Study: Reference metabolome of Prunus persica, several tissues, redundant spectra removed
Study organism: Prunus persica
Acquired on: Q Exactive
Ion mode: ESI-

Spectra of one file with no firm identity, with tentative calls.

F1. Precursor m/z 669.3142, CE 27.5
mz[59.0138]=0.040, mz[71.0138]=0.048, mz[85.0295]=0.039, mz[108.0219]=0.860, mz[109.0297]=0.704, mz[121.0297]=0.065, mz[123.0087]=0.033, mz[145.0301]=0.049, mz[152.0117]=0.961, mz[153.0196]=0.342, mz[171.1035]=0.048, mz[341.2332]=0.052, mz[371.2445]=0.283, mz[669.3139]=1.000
Low-mass fragments fit 109.0297 C6H5O2-. Candidate ion formulas, none certain: C33H49O14- (98% of fragment height). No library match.

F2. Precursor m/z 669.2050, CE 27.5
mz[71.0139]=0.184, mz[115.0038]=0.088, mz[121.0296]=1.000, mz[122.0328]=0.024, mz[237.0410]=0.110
Candidate ion formulas, none certain: C30H37O17- (94% of fragment height); C31H33N4O13- (94% of fragment height). The first would be C30H38O17 as [M-H]-. If C30H37O17-: assigned ions: 237.0410 C11H9O6-, 121.0296 C7H5O2-, 115.0038 C4H3O4-, 71.0139 C3H3O2-. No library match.

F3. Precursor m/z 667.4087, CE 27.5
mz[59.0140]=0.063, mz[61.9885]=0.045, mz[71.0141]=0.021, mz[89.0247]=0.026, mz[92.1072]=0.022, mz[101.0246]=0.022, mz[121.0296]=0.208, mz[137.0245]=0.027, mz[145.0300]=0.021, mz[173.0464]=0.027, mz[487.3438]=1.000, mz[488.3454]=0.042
Ion formula probably C36H59O11-. Confidence 0.73.
Fragment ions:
  m/z 487.3438 C30H47O5-
  m/z 121.0296 C7H5O2-
  m/z 59.0140 C2H3O2-

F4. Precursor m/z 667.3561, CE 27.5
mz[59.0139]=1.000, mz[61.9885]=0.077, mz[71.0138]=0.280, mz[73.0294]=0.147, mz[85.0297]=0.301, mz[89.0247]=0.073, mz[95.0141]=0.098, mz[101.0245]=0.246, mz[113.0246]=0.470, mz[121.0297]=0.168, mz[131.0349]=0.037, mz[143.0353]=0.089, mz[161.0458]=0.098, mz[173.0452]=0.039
Low-mass fragments fit 161.0458 C6H9O5-, 143.0353 C6H7O4-, 113.0246 C5H5O3-, 101.0245 C4H5O3-, 95.0141 C5H3O2-, 89.0247 C3H5O3-, 85.0297 C4H5O2-, 73.0294 C3H5O2-, 71.0138 C3H3O2-, 59.0139 C2H3O2-. Candidate ion formulas, none certain: C32H51N4O11- (100% of fragment height). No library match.

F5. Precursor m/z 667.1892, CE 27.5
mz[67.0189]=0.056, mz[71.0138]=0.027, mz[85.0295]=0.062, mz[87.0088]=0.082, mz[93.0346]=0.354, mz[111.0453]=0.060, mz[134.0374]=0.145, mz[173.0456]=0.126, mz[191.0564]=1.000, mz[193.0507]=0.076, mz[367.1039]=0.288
Candidate ion formulas, none certain: C30H35O17- (96% of fragment height). The first would be C30H36O17 as [M-H]-. If C30H35O17-: fragments: 367.1039 C17H19O9-, 193.0507 C10H9O4-, 191.0564 C7H11O6-, 173.0456 C7H9O5-, 111.0453 C6H7O2-, 93.0346 C6H5O-, 87.0088 C3H3O3-, 85.0295 C4H5O2-, 67.0189 C4H3O-. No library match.

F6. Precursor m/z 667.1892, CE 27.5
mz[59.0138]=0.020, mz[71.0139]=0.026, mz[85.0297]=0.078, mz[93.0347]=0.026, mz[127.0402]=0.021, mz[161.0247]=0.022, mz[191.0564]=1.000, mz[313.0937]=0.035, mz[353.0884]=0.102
Candidate ion formulas, none certain: C30H35O17- (93% of fragment height). The first would be C30H36O17 as [M-H]-. If C30H35O17-: main product ions: 353.0884 C16H17O9-, 191.0564 C7H11O6-, 85.0297 C4H5O2-. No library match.

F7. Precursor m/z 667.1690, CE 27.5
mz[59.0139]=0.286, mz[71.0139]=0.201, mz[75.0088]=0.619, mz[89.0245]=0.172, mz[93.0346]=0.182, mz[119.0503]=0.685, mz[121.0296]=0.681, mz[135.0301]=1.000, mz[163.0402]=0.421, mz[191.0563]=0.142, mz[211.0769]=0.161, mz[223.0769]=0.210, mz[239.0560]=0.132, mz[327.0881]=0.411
Low-mass fragments fit 93.0346 C6H5O-, 89.0245 C3H5O3-, 75.0088 C2H3O3-, 71.0139 C3H3O2-, 59.0139 C2H3O2-. Candidate ion formulas, none certain: C21H35N2O22- (100% of fragment height); C33H31O15- (100% of fragment height). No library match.

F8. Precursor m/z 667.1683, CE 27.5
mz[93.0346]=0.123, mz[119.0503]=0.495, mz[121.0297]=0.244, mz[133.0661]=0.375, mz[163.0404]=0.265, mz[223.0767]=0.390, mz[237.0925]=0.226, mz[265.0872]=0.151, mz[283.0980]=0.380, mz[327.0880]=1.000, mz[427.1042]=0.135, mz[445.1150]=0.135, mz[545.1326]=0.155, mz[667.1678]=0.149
Candidate ion formulas, none certain: C21H35N2O22- (100% of fragment height); C33H31O15- (97% of fragment height). If C21H35N2O22-: fragments: 545.1326 C14H29N2O20-, 445.1150 C10H25N2O17-, 427.1042 C10H23N2O16-, 327.0880 C18H15O6-, 283.0980 C17H15O4-, 265.0872 C17H13O3-, 237.0925 C16H13O2-, 223.0767 C15H11O2-, 163.0404 C9H7O3-, 133.0661 C9H9O-, 121.0297 C7H5O2-, 119.0503 C8H7O-, 93.0346 C6H5O-. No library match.

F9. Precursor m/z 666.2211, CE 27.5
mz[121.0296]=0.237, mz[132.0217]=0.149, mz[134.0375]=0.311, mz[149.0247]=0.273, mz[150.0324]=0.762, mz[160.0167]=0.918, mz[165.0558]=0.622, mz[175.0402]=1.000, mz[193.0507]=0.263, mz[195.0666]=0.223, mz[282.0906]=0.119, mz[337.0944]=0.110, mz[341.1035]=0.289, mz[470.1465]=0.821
Candidate ion formulas, none certain: C34H36NO13- (100% of fragment height). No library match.

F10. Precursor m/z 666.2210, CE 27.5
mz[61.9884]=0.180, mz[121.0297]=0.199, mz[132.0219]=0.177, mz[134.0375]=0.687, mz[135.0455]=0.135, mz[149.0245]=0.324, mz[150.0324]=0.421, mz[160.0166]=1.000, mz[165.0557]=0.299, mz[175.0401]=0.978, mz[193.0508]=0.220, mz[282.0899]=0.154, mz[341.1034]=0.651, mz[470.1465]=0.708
Candidate ion formulas, none certain: C34H36NO13- (100% of fragment height). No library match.

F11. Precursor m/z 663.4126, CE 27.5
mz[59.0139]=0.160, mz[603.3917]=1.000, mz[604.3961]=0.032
Neutral losses: C2H4O2 to 603.3917. Low-mass fragments fit 59.0139 C2H3O2-. Candidate ion formulas, none certain: C38H55N4O6- (91% of fragment height). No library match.

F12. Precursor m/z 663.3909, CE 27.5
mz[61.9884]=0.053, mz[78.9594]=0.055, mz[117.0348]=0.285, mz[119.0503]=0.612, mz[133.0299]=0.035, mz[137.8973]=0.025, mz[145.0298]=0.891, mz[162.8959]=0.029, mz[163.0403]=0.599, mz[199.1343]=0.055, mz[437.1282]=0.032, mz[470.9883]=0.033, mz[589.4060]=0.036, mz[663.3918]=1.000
Ion formula probably C40H55O8-. Confidence 0.83.
Fragment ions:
  m/z 663.3918 C40H55O8- precursor
  m/z 199.1343 C11H19O3-
  m/z 163.0403 C9H7O3-
  m/z 145.0298 C9H5O2-
  m/z 119.0503 C8H7O-
  m/z 117.0348 C8H5O-

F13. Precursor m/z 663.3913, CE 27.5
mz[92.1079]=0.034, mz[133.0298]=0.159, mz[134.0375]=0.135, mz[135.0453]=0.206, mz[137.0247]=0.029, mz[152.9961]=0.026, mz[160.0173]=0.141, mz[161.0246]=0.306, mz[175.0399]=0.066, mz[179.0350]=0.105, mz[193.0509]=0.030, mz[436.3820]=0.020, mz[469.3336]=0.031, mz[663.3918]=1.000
Candidate ion formulas, none certain: C41H51N4O4- (86% of fragment height). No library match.

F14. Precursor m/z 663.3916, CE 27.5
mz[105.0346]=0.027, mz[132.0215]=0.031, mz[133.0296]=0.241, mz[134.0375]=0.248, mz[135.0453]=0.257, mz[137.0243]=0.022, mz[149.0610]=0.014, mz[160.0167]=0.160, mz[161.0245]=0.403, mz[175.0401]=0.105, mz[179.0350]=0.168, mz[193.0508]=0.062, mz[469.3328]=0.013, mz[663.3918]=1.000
Candidate ion formulas, none certain: C40H55O8- (100% of fragment height). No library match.

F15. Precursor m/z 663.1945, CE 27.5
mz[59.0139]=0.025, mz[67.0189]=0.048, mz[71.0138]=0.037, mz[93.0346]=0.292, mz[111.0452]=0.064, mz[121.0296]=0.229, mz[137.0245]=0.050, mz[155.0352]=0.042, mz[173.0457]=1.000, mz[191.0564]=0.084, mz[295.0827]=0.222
Low-mass fragments fit 111.0452 C6H7O2-, 93.0346 C6H5O-. Candidate ion formulas, none certain: C31H35O16- (97% of fragment height). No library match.
